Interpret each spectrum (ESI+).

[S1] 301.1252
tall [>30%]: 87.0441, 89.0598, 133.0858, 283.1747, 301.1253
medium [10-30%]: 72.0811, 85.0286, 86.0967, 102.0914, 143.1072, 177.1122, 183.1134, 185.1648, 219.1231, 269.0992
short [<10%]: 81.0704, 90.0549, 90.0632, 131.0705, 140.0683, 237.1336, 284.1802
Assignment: Losses from the precursor: CH4O to 269.0992. By mass alone: 143.1072 C8H15O2+, 90.0549 C3H8NO2+, 89.0598 C4H9O2+, 87.0441 C4H7O2+, 86.0967 C5H12N+, 85.0286 C4H5O2+, 81.0704 C6H9+, 72.0811 C4H10N+. Commonly read as 89.0598 (polyethylene glycol unit), 86.0967 (leucine or isoleucine immonium), though other structures fit. Eluted at 1.0 min.

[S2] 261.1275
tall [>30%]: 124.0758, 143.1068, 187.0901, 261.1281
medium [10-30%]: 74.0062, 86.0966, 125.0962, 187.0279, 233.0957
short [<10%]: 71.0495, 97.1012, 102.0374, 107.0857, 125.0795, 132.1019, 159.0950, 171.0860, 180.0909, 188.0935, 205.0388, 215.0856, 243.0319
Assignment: Candidate ion formulas, none certain: C11H21N2O3S+ 0.13. Losses from the precursor: C2H4 to 233.0957. By mass alone: 107.0857 C8H11+, 97.1012 C7H13+, 86.0966 C5H12N+, 71.0495 C4H7O+. Commonly read as 86.0966 (leucine or isoleucine immonium), though other structures fit. Eluted at 1.0 min.

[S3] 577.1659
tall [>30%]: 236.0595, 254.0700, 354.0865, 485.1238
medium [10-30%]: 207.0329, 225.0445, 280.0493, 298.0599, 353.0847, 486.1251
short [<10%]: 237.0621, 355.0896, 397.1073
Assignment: Candidate ion formulas, none certain: C18H35N4O13P2+ 0.13. Eluted at 1.3 min.

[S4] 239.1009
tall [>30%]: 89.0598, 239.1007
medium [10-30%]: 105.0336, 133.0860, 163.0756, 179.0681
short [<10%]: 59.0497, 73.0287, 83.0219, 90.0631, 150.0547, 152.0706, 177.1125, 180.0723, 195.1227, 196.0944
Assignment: By mass alone: 89.0598 C4H9O2+, 73.0287 C3H5O2+, 59.0497 C3H7O+. Commonly read as 89.0598 (polyethylene glycol unit), though other structures fit. Eluted at 1.3 min.

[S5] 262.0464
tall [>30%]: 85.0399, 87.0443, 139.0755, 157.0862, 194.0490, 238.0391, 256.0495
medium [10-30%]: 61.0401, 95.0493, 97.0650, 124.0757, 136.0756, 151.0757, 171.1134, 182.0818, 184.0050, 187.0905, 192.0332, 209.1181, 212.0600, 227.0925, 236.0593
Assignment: By mass alone: 87.0443 C4H7O2+. Eluted at 1.3 min.

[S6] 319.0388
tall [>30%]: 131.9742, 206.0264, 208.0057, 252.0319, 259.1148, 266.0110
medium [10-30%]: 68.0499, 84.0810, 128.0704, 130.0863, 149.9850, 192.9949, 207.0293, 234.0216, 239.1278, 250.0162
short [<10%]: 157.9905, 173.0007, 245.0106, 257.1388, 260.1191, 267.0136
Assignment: By mass alone: 84.0810 C5H10N+, 68.0499 C4H6N+. Commonly read as 84.0810 (lysine or pipecolate immonium), though other structures fit. Eluted at 1.4 min.

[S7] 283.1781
tall [>30%]: 89.0598 [C4H9O2+ loss of C8H18O5], 133.0859 [C6H13O3+ loss of C6H14O4]
medium [10-30%]: 223.0940, 239.1487 [C10H23O6+ loss of C2H4O]
short [<10%]: 73.0287 [C3H5O2+], 87.0441 [C4H7O2+ loss of C8H20O5], 90.0631, 114.0663, 177.1121 [C8H17O4+ loss of C4H10O3], 265.1419
Assignment: C12H27O7+; most likely C12H26O7 as [M+H]+. No structure assigned. (p = 0.76). Eluted at 1.4 min.
Structure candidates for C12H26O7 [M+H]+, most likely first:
  0.19 Hexaethylene glycol, OCCOCCOCCOCCOCCOCCO
  0.81 not listed

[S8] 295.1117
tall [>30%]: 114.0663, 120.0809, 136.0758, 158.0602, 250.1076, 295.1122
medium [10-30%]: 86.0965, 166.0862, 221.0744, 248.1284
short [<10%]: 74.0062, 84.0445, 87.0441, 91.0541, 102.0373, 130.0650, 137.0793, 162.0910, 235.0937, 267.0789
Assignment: By mass alone: 120.0809 C8H10N+, 91.0541 C7H7+, 86.0965 C5H12N+, 84.0445 C4H6NO+. Commonly read as 120.0809 (phenylalanine immonium), though other structures fit. Eluted at 1.5 min.

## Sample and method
Organism: Homo sapiens
Acquired on: Q Exactive
Study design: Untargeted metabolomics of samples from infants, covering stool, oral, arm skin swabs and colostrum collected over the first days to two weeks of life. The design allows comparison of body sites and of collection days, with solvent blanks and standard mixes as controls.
Material: feces
Time: day 3
Extract: ethanol-water (9:1)
Method: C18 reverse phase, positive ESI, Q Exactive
